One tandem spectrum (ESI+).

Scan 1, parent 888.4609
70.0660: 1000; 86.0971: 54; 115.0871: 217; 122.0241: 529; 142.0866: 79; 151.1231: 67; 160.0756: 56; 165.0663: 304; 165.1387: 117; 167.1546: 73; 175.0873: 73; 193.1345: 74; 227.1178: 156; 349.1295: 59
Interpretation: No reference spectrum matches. No formula scored well. Small ions: 167.1546 C10H19N2+, 165.1387 C10H17N2+, 151.1231 C9H15N2+, 142.0866 C7H12NO2+, 115.0871 C5H11N2O+, 86.0971 C5H12N+, 70.0660 C4H8N+. It comes off at 13.2 min.

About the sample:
Organism: Theonella swinhoei
Instrument: Q Exactive
Preparation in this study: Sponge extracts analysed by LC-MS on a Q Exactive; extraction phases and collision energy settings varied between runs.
Study: Theonella swinhoei (white chemotype)
MassIVE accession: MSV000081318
